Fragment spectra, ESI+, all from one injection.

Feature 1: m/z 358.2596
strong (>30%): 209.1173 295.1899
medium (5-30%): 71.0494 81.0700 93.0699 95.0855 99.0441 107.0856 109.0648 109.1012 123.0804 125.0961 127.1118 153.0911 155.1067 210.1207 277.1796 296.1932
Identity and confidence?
Tentative composition C19H36NO5+. Estimated probability 0.64. RT 163 s.
Peak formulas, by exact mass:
- 295.1899 = C17H27O4+ loss of C2H9NO
- 277.1796 = C17H25O3+ loss of C2H11NO2
- 155.1067 = C9H15O2+
- 153.0911 = C9H13O2+
- 127.1118 = C8H15O+
- 109.1012 = C8H13+
- 109.0648 = C7H9O+
- 107.0856 = C8H11+
- 99.0441 = C5H7O2+
- 95.0855 = C7H11+
- 93.0699 = C7H9+
- 81.0700 = C6H9+
- 71.0494 = C4H7O+

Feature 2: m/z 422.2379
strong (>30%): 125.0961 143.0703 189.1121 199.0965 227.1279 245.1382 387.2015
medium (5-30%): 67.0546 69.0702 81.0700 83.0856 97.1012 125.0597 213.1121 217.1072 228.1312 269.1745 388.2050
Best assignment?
Tentative composition C19H36NO9+. RT 164 s.
Peak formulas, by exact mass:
- 387.2015 = C19H31O8+ loss of H2O + NH3
- 269.1745 = C15H25O4+ loss of C4H11NO5
- 245.1382 = C12H21O5+ loss of C7H15NO4
- 227.1279 = C12H19O4+ loss of C7H17NO5
- 217.1072 = C10H17O5+
- 213.1121 = C11H17O4+
- 199.0965 = C10H15O4+
- 189.1121 = C9H17O4+
- 143.0703 = C7H11O3+
- 125.0597 = C7H9O2+
- 97.1012 = C7H13+
- 83.0856 = C6H11+
- 81.0700 = C6H9+
- 69.0702 = C5H9+
- 67.0546 = C5H7+

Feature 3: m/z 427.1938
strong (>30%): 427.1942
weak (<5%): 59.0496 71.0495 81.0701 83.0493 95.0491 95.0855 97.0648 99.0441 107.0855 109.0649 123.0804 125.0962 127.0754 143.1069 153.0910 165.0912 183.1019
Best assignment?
Tentative composition C19H32NaO9+. Another ion of the same compound would help confirm this. Estimated probability 0.62. RT 164 s.
Peak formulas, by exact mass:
- 427.1942 = precursor
- 183.1019 = C10H15O3+
- 165.0912 = C10H13O2+
- 153.0910 = C9H13O2+
- 143.1069 = C8H15O2+
- 127.0754 = C7H11O2+
- 109.0649 = C7H9O+
- 107.0855 = C8H11+
- 99.0441 = C5H7O2+
- 97.0648 = C6H9O+
- 95.0855 = C7H11+
- 95.0491 = C6H7O+
- 83.0493 = C5H7O+
- 81.0701 = C6H9+
- 71.0495 = C4H7O+
- 59.0496 = C3H7O+

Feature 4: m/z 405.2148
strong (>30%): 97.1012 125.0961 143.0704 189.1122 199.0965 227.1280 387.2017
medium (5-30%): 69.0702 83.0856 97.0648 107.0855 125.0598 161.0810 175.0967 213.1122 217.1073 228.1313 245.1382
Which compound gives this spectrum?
Small ions: 107.0855 C8H11+, 97.1012 C7H13+, 83.0856 C6H11+, 69.0702 C5H9+. Formula candidates: C20H29N4O5+, score 0.13. RT 164 s.

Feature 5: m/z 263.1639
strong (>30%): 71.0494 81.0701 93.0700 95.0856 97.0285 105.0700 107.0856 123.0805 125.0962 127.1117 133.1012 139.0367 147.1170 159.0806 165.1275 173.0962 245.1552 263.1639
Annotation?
Composition C16H23O3+; not identified further. Estimated probability 1.00. RT 164 s.
Peak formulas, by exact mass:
- 263.1639 = precursor
- 173.0962 = C12H13O+ loss of C4H10O2
- 165.1275 = C11H17O+ loss of C5H6O2
- 159.0806 = C11H11O+ loss of C5H12O2
- 147.1170 = C11H15+ loss of C5H8O3
- 133.1012 = C10H13+ loss of C6H10O3
- 127.1117 = C8H15O+ loss of C8H8O2
- 107.0856 = C8H11+ loss of C8H12O3
- 105.0700 = C8H9+ loss of C8H14O3
- 97.0285 = C5H5O2+ loss of C11H18O
- 95.0856 = C7H11+ loss of C9H12O3
- 93.0700 = C7H9+ loss of C9H14O3
- 81.0701 = C6H9+ loss of C10H14O3
- 71.0494 = C4H7O+ loss of C12H16O2

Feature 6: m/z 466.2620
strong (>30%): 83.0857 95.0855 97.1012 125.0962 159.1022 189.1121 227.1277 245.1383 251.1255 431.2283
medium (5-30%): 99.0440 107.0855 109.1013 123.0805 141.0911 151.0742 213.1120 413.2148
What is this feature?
Tentative composition C21H40NO10+. RT 165 s.
Peak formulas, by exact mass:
- 431.2283 = C21H35O9+ loss of H2O + NH3
- 413.2148 = C21H33O8+ loss of 2 H2O + NH3
- 245.1383 = C12H21O5+
- 227.1277 = C12H19O4+
- 213.1120 = C11H17O4+
- 189.1121 = C9H17O4+
- 159.1022 = C8H15O3+
- 141.0911 = C8H13O2+
- 109.1013 = C8H13+
- 107.0855 = C8H11+
- 99.0440 = C5H7O2+
- 97.1012 = C7H13+
- 95.0855 = C7H11+
- 83.0857 = C6H11+

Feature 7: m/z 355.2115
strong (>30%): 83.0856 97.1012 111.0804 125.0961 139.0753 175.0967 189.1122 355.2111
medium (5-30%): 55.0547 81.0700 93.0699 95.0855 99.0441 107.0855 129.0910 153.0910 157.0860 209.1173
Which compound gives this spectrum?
Tentative composition C19H31O6+. Estimated probability 0.88. RT 166 s.
Peak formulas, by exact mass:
- 355.2111 = precursor
- 209.1173 = C12H17O3+ loss of C7H14O3
- 189.1122 = C9H17O4+ loss of C10H14O2
- 175.0967 = C8H15O4+ loss of C11H16O2
- 157.0860 = C8H13O3+ loss of C11H18O3
- 153.0910 = C9H13O2+
- 139.0753 = C8H11O2+
- 129.0910 = C7H13O2+
- 111.0804 = C7H11O+
- 107.0855 = C8H11+
- 99.0441 = C5H7O2+
- 97.1012 = C7H13+
- 95.0855 = C7H11+
- 93.0699 = C7H9+
- 83.0856 = C6H11+
- 81.0700 = C6H9+
- 55.0547 = C4H7+

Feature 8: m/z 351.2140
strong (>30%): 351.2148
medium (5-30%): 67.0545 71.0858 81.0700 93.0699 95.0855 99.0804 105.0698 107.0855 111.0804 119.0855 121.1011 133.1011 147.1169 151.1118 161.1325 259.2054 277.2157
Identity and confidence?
Tentative composition C20H31O5+. This scan alone may not settle the call. Estimated probability 0.87. RT 166 s.
Peak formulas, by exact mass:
- 351.2148 = precursor
- 277.2157 = C18H29O2+ loss of C2H2O3
- 259.2054 = C18H27O+ loss of C2H4O4
- 161.1325 = C12H17+ loss of C8H14O5
- 151.1118 = C10H15O+
- 147.1169 = C11H15+
- 133.1011 = C10H13+
- 119.0855 = C9H11+
- 111.0804 = C7H11O+
- 107.0855 = C8H11+
- 105.0698 = C8H9+
- 99.0804 = C6H11O+
- 95.0855 = C7H11+
- 93.0699 = C7H9+
- 81.0700 = C6H9+
- 71.0858 = C5H11+
- 67.0545 = C5H7+

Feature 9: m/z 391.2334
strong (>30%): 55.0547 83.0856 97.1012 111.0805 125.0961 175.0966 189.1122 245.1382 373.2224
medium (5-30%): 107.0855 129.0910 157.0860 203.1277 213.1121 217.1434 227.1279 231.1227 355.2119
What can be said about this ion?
Tentative composition C19H35O8+. RT 166 s.
Peak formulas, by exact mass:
- 373.2224 = C19H33O7+ loss of H2O
- 355.2119 = C19H31O6+ loss of 2 H2O
- 245.1382 = C12H21O5+ loss of C7H14O3
- 231.1227 = C11H19O5+ loss of C8H16O3
- 227.1279 = C12H19O4+ loss of C7H16O4
- 217.1434 = C11H21O4+ loss of C8H14O4
- 213.1121 = C11H17O4+ loss of C8H18O4
- 203.1277 = C10H19O4+ loss of C9H16O4
- 189.1122 = C9H17O4+
- 175.0966 = C8H15O4+
- 157.0860 = C8H13O3+
- 129.0910 = C7H13O2+
- 111.0805 = C7H11O+
- 107.0855 = C8H11+
- 97.1012 = C7H13+
- 83.0856 = C6H11+
- 55.0547 = C4H7+

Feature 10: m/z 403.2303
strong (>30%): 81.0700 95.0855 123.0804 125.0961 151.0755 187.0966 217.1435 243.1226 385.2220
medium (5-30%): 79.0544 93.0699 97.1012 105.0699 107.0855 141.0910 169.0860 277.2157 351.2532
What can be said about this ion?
Formula candidates: C20H35O8+, score 0.69. If right, neutral C20H34O8, [M+H]+. Under C20H35O8+: fragment formulas: 385.2220 C20H33O7+, 277.2157 C18H29O2+, 243.1226 C12H19O5+, 217.1435 C11H21O4+, 187.0966 C9H15O4+, 169.0860 C9H13O3+, 151.0755 C9H11O2+, 141.0910 C8H13O2+, 107.0855 C8H11+, 105.0699 C8H9+, 97.1012 C7H13+, 95.0855 C7H11+, 93.0699 C7H9+, 81.0700 C6H9+, 79.0544 C6H7+. RT 166 s.

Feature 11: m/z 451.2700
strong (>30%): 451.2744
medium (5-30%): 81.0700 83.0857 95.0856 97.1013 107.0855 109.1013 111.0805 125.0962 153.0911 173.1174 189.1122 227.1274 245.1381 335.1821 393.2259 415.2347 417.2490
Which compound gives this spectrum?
Small ions: 109.1013 C8H13+, 107.0855 C8H11+, 97.1013 C7H13+, 95.0856 C7H11+, 83.0857 C6H11+, 81.0700 C6H9+. Formula candidates: C25H39O7+, score 0.39. RT 167 s.

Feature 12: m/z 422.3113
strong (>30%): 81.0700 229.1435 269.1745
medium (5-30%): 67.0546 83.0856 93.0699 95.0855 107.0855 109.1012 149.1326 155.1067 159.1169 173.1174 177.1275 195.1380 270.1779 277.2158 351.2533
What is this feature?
Tentative composition C21H44NO7+. Estimated probability 0.90. RT 167 s.
Peak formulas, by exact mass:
- 351.2533 = C21H35O4+ loss of H9NO3
- 277.2158 = C18H29O2+ loss of C3H15NO5
- 229.1435 = C12H21O4+ loss of C9H23NO3
- 195.1380 = C12H19O2+
- 177.1275 = C12H17O+
- 173.1174 = C9H17O3+
- 159.1169 = C12H15+
- 155.1067 = C9H15O2+
- 149.1326 = C11H17+
- 109.1012 = C8H13+
- 107.0855 = C8H11+
- 95.0855 = C7H11+
- 93.0699 = C7H9+
- 83.0856 = C6H11+
- 81.0700 = C6H9+
- 67.0546 = C5H7+

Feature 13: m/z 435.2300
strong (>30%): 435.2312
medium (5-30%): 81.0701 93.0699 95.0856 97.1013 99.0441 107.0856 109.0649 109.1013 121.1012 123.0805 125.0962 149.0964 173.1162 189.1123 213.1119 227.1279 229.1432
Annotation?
Tentative composition C26H36KO3+. Another ion of the same compound would help confirm this. Estimated probability 0.54. RT 168 s.
Peak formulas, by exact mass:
- 435.2312 = precursor
- 173.1162 = C9H17O3+
- 149.0964 = C10H13O+
- 109.1013 = C8H13+
- 109.0649 = C7H9O+
- 107.0856 = C8H11+
- 99.0441 = C5H7O2+
- 97.1013 = C7H13+
- 95.0856 = C7H11+
- 93.0699 = C7H9+
- 81.0701 = C6H9+

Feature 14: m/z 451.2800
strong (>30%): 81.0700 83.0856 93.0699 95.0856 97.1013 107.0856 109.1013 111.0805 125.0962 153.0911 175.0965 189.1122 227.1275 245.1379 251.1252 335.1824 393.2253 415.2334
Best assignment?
Small ions: 109.1013 C8H13+, 107.0856 C8H11+, 97.1013 C7H13+, 95.0856 C7H11+, 93.0699 C7H9+, 83.0856 C6H11+, 81.0700 C6H9+. Formula candidates: C24H39N2O6+, score 0.35. RT 168 s.

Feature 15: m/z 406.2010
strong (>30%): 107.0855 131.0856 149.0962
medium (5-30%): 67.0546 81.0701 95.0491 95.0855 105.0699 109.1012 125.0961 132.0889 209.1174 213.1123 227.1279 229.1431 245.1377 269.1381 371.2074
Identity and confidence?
Small ions: 149.0962 C10H13O+, 131.0856 C10H11+, 109.1012 C8H13+, 107.0855 C8H11+, 105.0699 C8H9+, 95.0855 C7H11+, 81.0701 C6H9+, 67.0546 C5H7+. RT 168 s.

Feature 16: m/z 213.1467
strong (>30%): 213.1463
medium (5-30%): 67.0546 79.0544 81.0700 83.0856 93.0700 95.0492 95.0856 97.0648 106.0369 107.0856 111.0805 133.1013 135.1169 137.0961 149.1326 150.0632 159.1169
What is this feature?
Small ions: 149.1326 C11H17+, 135.1169 C10H15+, 107.0856 C8H11+, 95.0856 C7H11+, 93.0700 C7H9+, 83.0856 C6H11+. RT 169 s.

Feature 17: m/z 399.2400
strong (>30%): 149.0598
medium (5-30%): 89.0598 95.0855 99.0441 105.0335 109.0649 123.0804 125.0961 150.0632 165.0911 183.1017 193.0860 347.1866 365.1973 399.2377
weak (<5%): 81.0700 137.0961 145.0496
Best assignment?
Tentative composition C21H35O7+. Estimated probability 0.57. RT 169 s.
Candidates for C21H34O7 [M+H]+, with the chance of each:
- CCCCOCCOCCOCCOCCOCCOC(=O)c1ccccc1 0.46
- other 0.54
Peak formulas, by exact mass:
- 399.2377 = precursor
- 365.1973 = C20H29O6+ loss of CH6O
- 347.1866 = C20H27O5+ loss of CH8O2
- 193.0860 = C11H13O3+
- 183.1017 = C10H15O3+
- 165.0911 = C10H13O2+
- 149.0598 = C9H9O2+
- 145.0496 = C6H9O4+
- 137.0961 = C9H13O+
- 109.0649 = C7H9O+
- 105.0335 = C7H5O+
- 99.0441 = C5H7O2+
- 95.0855 = C7H11+
- 89.0598 = C4H9O2+
- 81.0700 = C6H9+

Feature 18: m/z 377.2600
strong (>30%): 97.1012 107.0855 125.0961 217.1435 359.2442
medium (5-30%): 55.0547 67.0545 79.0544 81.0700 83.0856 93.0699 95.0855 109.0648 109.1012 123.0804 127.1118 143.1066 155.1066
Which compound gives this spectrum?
Small ions: 109.1012 C8H13+, 107.0855 C8H11+, 97.1012 C7H13+, 95.0855 C7H11+, 93.0699 C7H9+, 83.0856 C6H11+, 81.0700 C6H9+, 79.0544 C6H7+, 67.0545 C5H7+, 55.0547 C4H7+. RT 170 s.

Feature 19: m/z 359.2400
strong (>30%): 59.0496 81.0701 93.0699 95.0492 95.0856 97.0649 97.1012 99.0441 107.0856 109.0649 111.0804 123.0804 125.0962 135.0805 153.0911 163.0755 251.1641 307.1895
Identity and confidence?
Small ions: 109.0649 C7H9O+, 107.0856 C8H11+, 97.1012 C7H13+, 97.0649 C6H9O+, 95.0856 C7H11+, 93.0699 C7H9+, 81.0701 C6H9+, 59.0496 C3H7O+. RT 170 s.

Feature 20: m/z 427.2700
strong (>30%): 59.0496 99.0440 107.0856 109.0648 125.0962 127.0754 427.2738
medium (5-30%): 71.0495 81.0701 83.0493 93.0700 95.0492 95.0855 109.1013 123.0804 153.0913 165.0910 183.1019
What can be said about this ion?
Small ions: 109.1013 C8H13+, 107.0856 C8H11+, 95.0855 C7H11+, 93.0700 C7H9+, 83.0493 C5H7O+, 81.0701 C6H9+, 71.0495 C4H7O+, 59.0496 C3H7O+. Formula candidates: C23H39O7+, score 0.46. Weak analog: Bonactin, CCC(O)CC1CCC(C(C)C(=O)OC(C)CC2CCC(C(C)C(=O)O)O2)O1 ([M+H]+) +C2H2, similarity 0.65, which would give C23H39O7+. RT 170 s.

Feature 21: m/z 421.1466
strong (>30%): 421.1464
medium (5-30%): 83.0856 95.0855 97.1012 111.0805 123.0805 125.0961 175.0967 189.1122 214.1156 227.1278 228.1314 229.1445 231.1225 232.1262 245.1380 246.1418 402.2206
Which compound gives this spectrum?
Ion C19H26NaO9+, likely [M+Na]+ of C19H26O9; structure open. Another ion of the same compound would help confirm this. Estimated probability 0.80. RT 170 s.
Peak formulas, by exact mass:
- 421.1464 = precursor
- 245.1380 = C12H21O5+ loss of C7H5NaO4
- 231.1225 = C11H19O5+ loss of C8H7NaO4
- 229.1445 = C12H21O4+ loss of C7H5NaO5
- 227.1278 = C12H19O4+ loss of C7H7NaO5
- 189.1122 = C9H17O4+
- 175.0967 = C8H15O4+
- 111.0805 = C7H11O+
- 97.1012 = C7H13+
- 95.0855 = C7H11+
- 83.0856 = C6H11+

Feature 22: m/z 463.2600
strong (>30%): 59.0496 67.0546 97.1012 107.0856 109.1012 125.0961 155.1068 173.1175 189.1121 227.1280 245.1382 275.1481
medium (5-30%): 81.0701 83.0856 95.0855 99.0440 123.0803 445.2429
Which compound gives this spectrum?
Small ions: 155.1068 C9H15O2+, 109.1012 C8H13+, 107.0856 C8H11+, 97.1012 C7H13+, 95.0855 C7H11+, 83.0856 C6H11+, 81.0701 C6H9+, 67.0546 C5H7+, 59.0496 C3H7O+. Formula candidates: C26H40O5P+, score 0.17. RT 171 s.

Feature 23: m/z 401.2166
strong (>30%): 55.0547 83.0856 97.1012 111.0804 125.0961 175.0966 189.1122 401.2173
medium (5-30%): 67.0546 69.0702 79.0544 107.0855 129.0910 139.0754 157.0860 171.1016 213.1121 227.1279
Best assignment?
Tentative composition C20H33O8+. Estimated probability 0.70. RT 172 s.
Peak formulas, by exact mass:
- 401.2173 = precursor
- 227.1279 = C12H19O4+ loss of C8H14O4
- 213.1121 = C11H17O4+ loss of C9H16O4
- 189.1122 = C9H17O4+
- 175.0966 = C8H15O4+
- 171.1016 = C9H15O3+
- 157.0860 = C8H13O3+
- 139.0754 = C8H11O2+
- 129.0910 = C7H13O2+
- 111.0804 = C7H11O+
- 107.0855 = C8H11+
- 97.1012 = C7H13+
- 83.0856 = C6H11+
- 79.0544 = C6H7+
- 69.0702 = C5H9+
- 67.0546 = C5H7+
- 55.0547 = C4H7+

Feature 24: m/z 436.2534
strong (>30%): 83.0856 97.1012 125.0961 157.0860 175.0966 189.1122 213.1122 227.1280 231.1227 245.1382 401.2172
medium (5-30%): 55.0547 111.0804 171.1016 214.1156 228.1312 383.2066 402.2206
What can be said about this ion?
Tentative composition C20H38NO9+. RT 172 s.
Peak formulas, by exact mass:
- 401.2172 = C20H33O8+ loss of H2O + NH3
- 383.2066 = C20H31O7+ loss of 2 H2O + NH3
- 245.1382 = C12H21O5+ loss of C8H17NO4
- 231.1227 = C11H19O5+
- 227.1280 = C12H19O4+
- 213.1122 = C11H17O4+
- 189.1122 = C9H17O4+
- 175.0966 = C8H15O4+
- 171.1016 = C9H15O3+
- 157.0860 = C8H13O3+
- 111.0804 = C7H11O+
- 97.1012 = C7H13+
- 83.0856 = C6H11+
- 55.0547 = C4H7+

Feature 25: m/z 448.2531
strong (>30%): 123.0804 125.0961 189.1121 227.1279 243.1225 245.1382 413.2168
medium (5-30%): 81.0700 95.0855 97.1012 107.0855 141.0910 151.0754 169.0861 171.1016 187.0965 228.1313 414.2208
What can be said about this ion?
Tentative composition C21H38NO9+. RT 172 s.
Peak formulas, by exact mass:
- 413.2168 = C21H33O8+ loss of H2O + NH3
- 245.1382 = C12H21O5+
- 243.1225 = C12H19O5+
- 227.1279 = C12H19O4+
- 189.1121 = C9H17O4+
- 187.0965 = C9H15O4+
- 171.1016 = C9H15O3+
- 169.0861 = C9H13O3+
- 151.0754 = C9H11O2+
- 141.0910 = C8H13O2+
- 107.0855 = C8H11+
- 97.1012 = C7H13+
- 95.0855 = C7H11+
- 81.0700 = C6H9+

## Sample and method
Species: Homo sapiens
Instrument: Q Exactive
Method: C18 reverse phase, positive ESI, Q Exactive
Material: oral cavity swab
Extract: ethanol-water (9:1)
Time: day 7
MassIVE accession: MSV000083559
